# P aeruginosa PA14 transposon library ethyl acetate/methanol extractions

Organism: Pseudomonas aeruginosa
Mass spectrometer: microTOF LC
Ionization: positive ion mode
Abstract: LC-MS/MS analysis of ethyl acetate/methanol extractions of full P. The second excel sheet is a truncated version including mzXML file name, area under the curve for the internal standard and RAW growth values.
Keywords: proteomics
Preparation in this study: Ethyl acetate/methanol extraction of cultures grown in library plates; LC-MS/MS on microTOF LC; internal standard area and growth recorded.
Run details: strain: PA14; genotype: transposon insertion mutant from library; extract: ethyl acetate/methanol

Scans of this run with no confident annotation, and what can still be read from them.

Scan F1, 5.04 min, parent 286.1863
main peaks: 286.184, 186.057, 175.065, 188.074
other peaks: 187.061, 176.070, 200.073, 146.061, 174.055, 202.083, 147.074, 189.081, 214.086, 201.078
Probably not a sample metabolite as such: calcium adduct ion, CaC15H29NNa+. (p = 0.79)

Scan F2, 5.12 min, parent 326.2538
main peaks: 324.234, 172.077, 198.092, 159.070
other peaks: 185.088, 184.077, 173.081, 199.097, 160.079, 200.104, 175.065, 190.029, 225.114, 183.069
Likely formula C22H31NO ([M+H]+, ion C22H32NO+).

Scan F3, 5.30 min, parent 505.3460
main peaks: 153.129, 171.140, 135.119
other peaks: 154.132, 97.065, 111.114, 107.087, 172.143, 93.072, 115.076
Likely Rha-C10-C10, CCCCCCCC(CC(=O)O)OC(=O)CC(CCCCCCC)OC1OC(C)C(O)C(O)C1O or a close isomer (C26H48O9, [M+H]+). Much of the strong signal is not assigned to this ion.

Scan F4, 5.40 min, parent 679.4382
main peaks: 153.129 [C10H17O+], 199.169 [C12H23O2+], 181.158 [C12H21O+], 171.139 [C10H19O2+], 163.148 [C12H19+], 135.120
other peaks: 189.149 [C10H21O3+], 239.090 [C12H15O5+], 164.155, 275.113 [C12H19O7+], 129.057, 200.170, 154.128, 257.109
[M+H]+ of C34H62O13; a weak lead is CCCCCCCCCC(CC(=O)O)OC(=O)CC(CCCCCCC)OC1OC(C)C(O)C(O)C1OC1OC(C)C(O)C(O)C1O or something close to it. Likely class: Fatty Acyls. (p = 0.52).
Possible structures for C34H62O13 [M+H]+ (probability): CCCCCCCCCC(CC(=O)O)OC(=O)CC(CCCCCCC)OC1OC(C)C(O)C(O)C1OC1OC(C)C(O)C(O)C1O: 16% | CCCCCCCCCC(CC(=O)OC(CCCCCCC)CC(=O)O)OC1OC(C)C(O)C(O)C1OC1OC(C)C(O)C(O)C1O: 14% | CCCCCCCCCC(CC(=O)O)OC(=O)CC(CCCCCCC)OC1OC(C)C(O)C(OC2OC(C)C(O)C(O)C2O)C1O: 4% | other: 66%

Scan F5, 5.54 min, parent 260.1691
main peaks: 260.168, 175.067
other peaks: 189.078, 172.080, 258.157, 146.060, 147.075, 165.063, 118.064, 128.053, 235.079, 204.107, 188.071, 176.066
Probably not a sample metabolite as such: calcium adduct ion, CaC15H26N+. A better scan would help confirm this. (p = 0.66)

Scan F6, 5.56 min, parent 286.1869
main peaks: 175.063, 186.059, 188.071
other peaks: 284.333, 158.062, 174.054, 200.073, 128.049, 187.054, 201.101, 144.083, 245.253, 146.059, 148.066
Probably not a sample metabolite as such: calcium adduct ion, CaC17H28N+. (p = 0.60)

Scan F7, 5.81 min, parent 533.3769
main peaks: 181.160 [C12H21O+], 153.129 [C10H17O+], 163.149 [C12H19+], 199.172, 171.140 [C10H19O2+], 135.118 [C10H15+]
other peaks: 95.087 [C7H11+], 83.086 [C6H11+], 182.163, 111.085, 125.104, 93.072, 97.103 [C7H13+], 172.142
[M+H]+ of C28H52O9; a weak lead is CCCCCCCCCC(CC(=O)OC(CCCCCCC)CC(=O)O)OC1OC(C)C(O)C(O)C1O or something close to it. Likely class: Fatty Acyls. (p = 0.52).
Possible structures for C28H52O9 [M+H]+ (probability): CCCCCCCCCC(CC(=O)OC(CCCCCCC)CC(=O)O)OC1OC(C)C(O)C(O)C1O: 26% | CCCCCCCCCC(CC(=O)O)OC(=O)CC(CCCCCCC)OC1OC(C)C(O)C(O)C1O: 18% | other: 56%

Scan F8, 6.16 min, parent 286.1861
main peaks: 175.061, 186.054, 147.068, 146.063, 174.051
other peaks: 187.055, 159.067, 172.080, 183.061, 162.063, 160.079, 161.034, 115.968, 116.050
Probably not a sample metabolite as such: calcium adduct ion, CaC17H28N+. A better scan would help confirm this. (p = 0.57)

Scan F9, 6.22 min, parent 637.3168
main peaks: 581.244 [C29H43O8P2+ (C4H8 lost)], 337.023, 393.083 [C15H23O8P2+], 525.181 [C25H35O8P2+], 582.251, 239.042 [C4H17O7P2+]
other peaks: 147.119, 637.310 [C33H51O8P2+ precursor], 526.184, 227.043, 338.027, 295.103, 394.087, 469.115 [C21H27O8P2+]
Ion formula probably C33H51O8P2+. (p = 0.58).
Possible structures for C33H50O8P2 [M+H]+ (probability): CC(C)(C)c1ccc(OP2(=O)OCC3(CO2)COP(=O)(Oc2ccc(C(C)(C)C)cc2C(C)(C)C)OC3)c(C(C)(C)C)c1: 47% | other: 53%

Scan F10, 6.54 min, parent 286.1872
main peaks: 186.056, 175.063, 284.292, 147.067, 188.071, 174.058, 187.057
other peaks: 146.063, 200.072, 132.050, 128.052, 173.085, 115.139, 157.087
Probably not a sample metabolite as such: calcium adduct ion, CaC15H29NNa+. (p = 0.79)

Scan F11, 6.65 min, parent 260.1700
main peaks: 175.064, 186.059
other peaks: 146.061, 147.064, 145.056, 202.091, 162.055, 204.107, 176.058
Probably not a sample metabolite as such: calcium adduct ion, CaC15H26N+. A better scan would help confirm this. (p = 0.74)

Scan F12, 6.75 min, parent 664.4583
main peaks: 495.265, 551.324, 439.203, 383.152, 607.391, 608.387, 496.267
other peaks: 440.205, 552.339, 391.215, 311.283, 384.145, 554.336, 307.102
Ion formula probably C42H64O4P+. What was isolated is the M+1 isotope of that ion. (p = 0.78)

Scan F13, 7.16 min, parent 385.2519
main peaks: 273.122 [C11H21N4S2+], 160.997, 102.013, 274.125
other peaks: 275.113, 118.970, 120.970
Likely formula C19H36N4S2 ([M+H]+, ion C19H37N4S2+). (p = 0.71).
Possible structures for C19H36N4S2 [M+H]+ (probability): 6-(dioctylamino)-1H-1,3,5-triazine-2,4-dithione, CCCCCCCCN(CCCCCCCC)c1nc(=S)[nH]c(=S)[nH]1: 10% | 6-[bis(2-ethylhexyl)amino]-1H-1,3,5-triazine-2,4-dithione, CCCCC(CC)CN(CC(CC)CCCC)c1nc(=S)[nH]c(=S)[nH]1: 6% | other: 84%

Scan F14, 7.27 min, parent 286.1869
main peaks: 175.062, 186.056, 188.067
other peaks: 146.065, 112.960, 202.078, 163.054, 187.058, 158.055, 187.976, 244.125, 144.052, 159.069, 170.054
Probably not a sample metabolite as such: calcium adduct ion, CaC17H28N+. A better scan would help confirm this. (p = 0.65)

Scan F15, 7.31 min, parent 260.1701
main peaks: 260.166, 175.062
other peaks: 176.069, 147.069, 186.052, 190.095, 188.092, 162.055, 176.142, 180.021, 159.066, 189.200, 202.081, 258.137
Probably not a sample metabolite as such: calcium adduct ion, CaC15H26N+. A better scan would help confirm this. (p = 0.69)

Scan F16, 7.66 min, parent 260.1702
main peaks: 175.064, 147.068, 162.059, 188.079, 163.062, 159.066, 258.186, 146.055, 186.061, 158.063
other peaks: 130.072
Probably not a sample metabolite as such: calcium adduct ion, CaC15H26N+. A better scan would help confirm this. (p = 0.71)

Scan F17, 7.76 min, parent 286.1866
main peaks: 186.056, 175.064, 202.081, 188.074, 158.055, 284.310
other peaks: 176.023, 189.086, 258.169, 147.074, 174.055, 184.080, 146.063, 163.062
Probably not a sample metabolite as such: calcium adduct ion, CaC17H28N+. A better scan would help confirm this. (p = 0.67)

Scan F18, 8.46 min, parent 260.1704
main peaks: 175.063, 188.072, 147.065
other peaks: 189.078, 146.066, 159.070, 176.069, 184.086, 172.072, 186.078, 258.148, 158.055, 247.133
Probably not a sample metabolite as such: calcium adduct ion, CaC15H26N+. A better scan would help confirm this. (p = 0.73)

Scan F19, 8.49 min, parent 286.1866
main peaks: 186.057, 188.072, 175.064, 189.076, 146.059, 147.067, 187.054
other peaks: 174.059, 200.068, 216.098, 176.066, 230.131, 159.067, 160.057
Probably not a sample metabolite as such: calcium adduct ion, CaC17H28N+. A better scan would help confirm this. (p = 0.65)
